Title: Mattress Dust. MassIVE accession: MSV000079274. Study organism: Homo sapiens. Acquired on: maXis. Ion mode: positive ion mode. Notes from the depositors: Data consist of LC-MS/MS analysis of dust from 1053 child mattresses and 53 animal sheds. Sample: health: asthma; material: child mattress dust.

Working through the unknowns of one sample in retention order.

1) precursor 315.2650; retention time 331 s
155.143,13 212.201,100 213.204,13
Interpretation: Tentatively 2-[3-(decanoylamino)propyl-dimethylazaniumyl]acetate, CCCCCCCCCC(=O)NCCC[N+](C)(C)CC(=O)[O-] (C17H34N2O3, [M+H]+).
Candidates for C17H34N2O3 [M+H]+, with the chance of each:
- 0.54 2-[3-(decanoylamino)propyl-dimethylazaniumyl]acetate, CCCCCCCCCC(=O)NCCC[N+](C)(C)CC(=O)[O-]
- 0.46 not listed
Annotated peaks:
- 212.201: C13H26NO+
- 155.143: C10H19O+

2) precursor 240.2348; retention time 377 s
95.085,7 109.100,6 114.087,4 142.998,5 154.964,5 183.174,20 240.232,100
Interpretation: Best ion formula, uncertain: C15H30NO+. This scan alone may not settle the call.
Annotated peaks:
- 240.232: C15H30NO+ (precursor)
- 183.174: C12H23O+
- 109.100: C8H13+
- 95.085: C7H11+

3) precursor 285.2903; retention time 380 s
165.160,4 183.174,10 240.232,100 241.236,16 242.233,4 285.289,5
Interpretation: Likely N-[3-(Dimethylamino)propyl]dodecanamide, CCCCCCCCCCCC(=O)NCCCN(C)C or a close isomer (C17H36N2O, [M+H]+).
Candidates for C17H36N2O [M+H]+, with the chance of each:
- 0.90 N-[3-(Dimethylamino)propyl]dodecanamide, CCCCCCCCCCCC(=O)NCCCN(C)C
- 0.10 not listed
Annotated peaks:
- 285.289: C17H37N2O+ (precursor)
- 240.232: C15H30NO+
- 183.174: C12H23O+

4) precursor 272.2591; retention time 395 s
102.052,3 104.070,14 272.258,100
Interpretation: Ion formula C16H34NO2+; adduct and structure open.
Candidates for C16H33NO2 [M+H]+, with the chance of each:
- 0.30 2-(Dodecyldimethylammonio)acetate, CCCCCCCCCCCC[N+](C)(C)CC(=O)[O-]
- 0.70 not listed
Annotated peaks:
- 272.258: C16H34NO2+ (precursor)
- 104.070: C4H10NO2+

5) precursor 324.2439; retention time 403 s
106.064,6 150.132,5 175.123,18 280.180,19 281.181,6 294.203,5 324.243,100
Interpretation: Tentatively 4-[4-(diethylamino)benzenecarboximidoyl]-N,N-diethylaniline, CCN(CC)c1ccc(C(=N)c2ccc(N(CC)CC)cc2)cc1 (C21H29N3, [M+H]+). Likely class: Benzene and substituted derivatives.
Candidates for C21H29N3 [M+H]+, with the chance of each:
- 0.70 4-[4-(diethylamino)benzenecarboximidoyl]-N,N-diethylaniline, CCN(CC)c1ccc(C(=N)c2ccc(N(CC)CC)cc2)cc1
- 0.03 4-[[4-(diethylamino)phenyl]iminomethyl]-N,N-diethylaniline, CCN(CC)c1ccc(C=Nc2ccc(N(CC)CC)cc2)cc1
- 0.27 not listed
Annotated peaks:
- 324.243: C21H30N3+ (precursor)
- 280.180: C18H22N3+
- 175.123: C11H15N2+
- 106.064: C7H8N+

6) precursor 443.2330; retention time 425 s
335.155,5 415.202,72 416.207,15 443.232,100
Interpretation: Best ion formula, uncertain: C28H31N2O3+.
Annotated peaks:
- 443.232: C28H31N2O3+ (precursor)
- 415.202: C26H27N2O3+

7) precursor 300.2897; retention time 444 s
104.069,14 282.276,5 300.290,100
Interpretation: Ion formula C18H38NO2+; adduct and structure open.
Annotated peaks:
- 300.290: C18H38NO2+ (precursor)
- 282.276: C18H36NO+
- 104.069: C4H10NO2+

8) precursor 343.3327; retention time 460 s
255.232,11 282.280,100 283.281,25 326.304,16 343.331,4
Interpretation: C20H43N2O2+; most likely C20H42N2O2 as [M+H]+. No structure assigned.
Candidates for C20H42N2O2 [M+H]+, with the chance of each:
- 0.30 N-[2-(2-hydroxyethylamino)ethyl]hexadecanamide, CCCCCCCCCCCCCCCC(=O)NCCNCCO
- 0.09 CCCCCCCCCCCCCCCC(=O)N(CCN)CCO (in silico)
- 0.61 not listed
Annotated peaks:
- 343.331: C20H43N2O2+ (precursor)
- 326.304: C20H40NO2+
- 282.280: C18H36NO+
- 255.232: C16H31O2+

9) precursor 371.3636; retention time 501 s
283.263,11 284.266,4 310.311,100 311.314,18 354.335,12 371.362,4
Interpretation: C22H47N2O2+; most likely C22H46N2O2 as [M+H]+. No structure assigned.
Candidates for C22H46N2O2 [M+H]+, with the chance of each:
- 0.30 N-[2-(2-hydroxyethylamino)ethyl]octadecanamide, CCCCCCCCCCCCCCCCCC(=O)NCCNCCO
- 0.03 N-(2-aminoethyl)-N-(2-hydroxyethyl)octadecanamide, CCCCCCCCCCCCCCCCCC(=O)N(CCN)CCO
- 0.67 not listed
Annotated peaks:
- 371.362: C22H47N2O2+ (precursor)
- 354.335: C22H44NO2+
- 310.311: C20H40NO+
- 283.263: C18H35O2+

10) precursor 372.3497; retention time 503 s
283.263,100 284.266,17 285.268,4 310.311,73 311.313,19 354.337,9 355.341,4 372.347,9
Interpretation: C22H46NO3+; most likely C22H45NO3 as [M+H]+. No structure assigned.
Candidates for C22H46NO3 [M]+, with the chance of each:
- 0.11 2-hexadecanoyloxyethyl-(2-hydroxyethyl)-dimethylazanium, CCCCCCCCCCCCCCCC(=O)OCC[N+](C)(C)CCO
- 0.89 not listed
Annotated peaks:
- 372.347: C22H46NO3+ (precursor)
- 354.337: C22H44NO2+
- 310.311: C20H40NO+
- 283.263: C18H35O2+

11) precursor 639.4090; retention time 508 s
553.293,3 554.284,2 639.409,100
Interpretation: Tentatively Nonoxynol-9, CCCCCCCCCc1ccc(OCCOCCOCCOCCOCCOCCOCCOCCOCCO)cc1 (C33H60O10, [M+Na]+). This scan alone may not settle the call.
Candidates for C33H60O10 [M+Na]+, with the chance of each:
- 0.55 Nonoxynol-9, CCCCCCCCCc1ccc(OCCOCCOCCOCCOCCOCCOCCOCCOCCO)cc1
- 0.03 CCCCCCCCCc1ccccc1OCCOCCOCCOCCOCCOCCOCCOCCOCCO
- 0.42 not listed
Annotated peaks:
- 639.409: C33H60NaO10+ (precursor)
- 553.293: C27H46NaO10+

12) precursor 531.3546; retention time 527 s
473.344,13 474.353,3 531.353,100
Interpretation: Likely CCCCCCCCCCCCOCCOCCOCCOCCOCCOCCOCC(=O)O or a close isomer (C26H52O9, [M+Na]+).
Candidates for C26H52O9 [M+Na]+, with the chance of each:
- 0.70 CCCCCCCCCCCCOCCOCCOCCOCCOCCOCCOCC(=O)O
- 0.30 not listed

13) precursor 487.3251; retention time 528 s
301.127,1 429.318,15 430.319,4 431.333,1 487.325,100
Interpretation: Likely 3,6,9,12,15,18-Hexaoxatriacontanoic acid, CCCCCCCCCCCCOCCOCCOCCOCCOCCOCC(=O)O or a close isomer (C24H48O8, [M+Na]+). This scan alone may not settle the call.
Candidates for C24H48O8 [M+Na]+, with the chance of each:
- 0.70 3,6,9,12,15,18-Hexaoxatriacontanoic acid, CCCCCCCCCCCCOCCOCCOCCOCCOCCOCC(=O)O
- 0.30 not listed
Annotated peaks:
- 487.325: C24H48NaO8+ (precursor)
- 301.127: C12H22NaO7+

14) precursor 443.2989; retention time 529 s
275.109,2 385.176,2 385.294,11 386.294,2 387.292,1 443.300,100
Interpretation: Likely 3,6,9,12,15-Pentaoxaheptacosanoicacid, CCCCCCCCCCCCOCCOCCOCCOCCOCC(=O)O or a close isomer (C22H44O7, [M+Na]+). Likely class: Carboxylic acids and derivatives.
Candidates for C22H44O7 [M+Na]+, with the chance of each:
- 0.73 3,6,9,12,15-Pentaoxaheptacosanoicacid, CCCCCCCCCCCCOCCOCCOCCOCCOCC(=O)O
- 0.27 not listed
Annotated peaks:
- 443.300: C22H44NaO7+ (precursor)
- 275.109: C10H20NaO7+

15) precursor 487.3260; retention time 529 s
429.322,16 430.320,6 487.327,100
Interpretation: Likely 3,6,9,12,15,18-Hexaoxatriacontanoic acid, CCCCCCCCCCCCOCCOCCOCCOCCOCCOCC(=O)O or a close isomer (C24H48O8, [M+Na]+).
Candidates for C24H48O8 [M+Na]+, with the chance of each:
- 0.75 3,6,9,12,15,18-Hexaoxatriacontanoic acid, CCCCCCCCCCCCOCCOCCOCCOCCOCCOCC(=O)O
- 0.25 not listed

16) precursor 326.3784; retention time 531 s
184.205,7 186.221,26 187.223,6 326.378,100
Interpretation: [M]+ of C22H48N; a weak lead is Didecyl-dimethylammonium, CCCCCCCCCC[N+](C)(C)CCCCCCCCCC or something close to it.
Candidates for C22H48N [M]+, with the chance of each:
- 0.68 Didecyl-dimethylammonium, CCCCCCCCCC[N+](C)(C)CCCCCCCCCC
- 0.32 not listed
Annotated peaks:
- 326.378: C22H48N+ (precursor)
- 186.221: C12H28N+
- 184.205: C12H26N+

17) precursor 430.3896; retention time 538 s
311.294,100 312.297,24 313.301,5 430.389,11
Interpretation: [M]+ of C25H52NO4; a weak lead is bis(2-hydroxyethyl)-methyl-(2-octadecanoyloxyethyl)azanium, CCCCCCCCCCCCCCCCCC(=O)OCC[N+](C)(CCO)CCO or something close to it.
Candidates, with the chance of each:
- 0.62 bis(2-hydroxyethyl)-methyl-(2-octadecanoyloxyethyl)azanium, CCCCCCCCCCCCCCCCCC(=O)OCC[N+](C)(CCO)CCO as [M]+
- 0.04 2-(2-prop-2-enoxyethoxy)ethyl octadecanoate, C=CCOCCOCCOC(=O)CCCCCCCCCCCCCCCCC as [M+NH4]+
- 0.03 2-[2-[2-(methylamino)ethoxy]ethoxy]ethyl octadecanoate, CCCCCCCCCCCCCCCCCC(=O)OCCOCCOCCNC as [M+H]+
- 0.31 not listed
Annotated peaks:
- 430.389: C25H52NO4+ (precursor)
- 311.294: C20H39O2+

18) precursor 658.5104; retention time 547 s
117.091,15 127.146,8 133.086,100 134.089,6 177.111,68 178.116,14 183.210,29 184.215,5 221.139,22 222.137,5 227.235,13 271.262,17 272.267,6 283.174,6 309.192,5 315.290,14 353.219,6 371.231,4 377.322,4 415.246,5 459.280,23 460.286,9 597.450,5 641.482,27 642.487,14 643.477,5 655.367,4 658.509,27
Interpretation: [M+NH4]+ of C33H68O11; a weak lead is C13-Alcohol-10-ethoxylate, CCCCCCCCCCCCCOCCOCCOCCOCCOCCOCCOCCOCCOCCOCCO or something close to it.
Candidates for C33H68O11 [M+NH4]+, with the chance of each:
- 0.41 C13-Alcohol-10-ethoxylate, CCCCCCCCCCCCCOCCOCCOCCOCCOCCOCCOCCOCCOCCOCCO
- 0.04 CC(C)CCCCCCCCCCOCCOCCOCCOCCOCCOCCOCCOCCOCCOCCO
- 0.55 not listed
Annotated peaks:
- 658.509: C33H72NO11+ (precursor)
- 641.482: C33H69O11+
- 597.450: C31H65O10+
- 459.280: C20H43O11+
- 377.322: C21H45O5+
- 371.231: C16H35O9+
- 353.219: C16H33O8+
- 315.290: C19H39O3+
- 309.192: C14H29O7+
- 283.174: C12H27O7+
- 271.262: C17H35O2+
- 227.235: C15H31O+
- 221.139: C10H21O5+
- 183.210: C13H27+
- 177.111: C8H17O4+
- 133.086: C6H13O3+
- 117.091: C6H13O2+

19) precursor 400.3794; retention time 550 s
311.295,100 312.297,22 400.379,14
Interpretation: [M]+ of C24H50NO3; a weak lead is 2-hydroxyethyl-dimethyl-(2-octadecanoyloxyethyl)azanium, CCCCCCCCCCCCCCCCCC(=O)OCC[N+](C)(C)CCO or something close to it.
Candidates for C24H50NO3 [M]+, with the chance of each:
- 0.59 2-hydroxyethyl-dimethyl-(2-octadecanoyloxyethyl)azanium, CCCCCCCCCCCCCCCCCC(=O)OCC[N+](C)(C)CCO
- 0.41 not listed
Annotated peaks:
- 400.379: C24H50NO3+ (precursor)
- 311.295: C20H39O2+
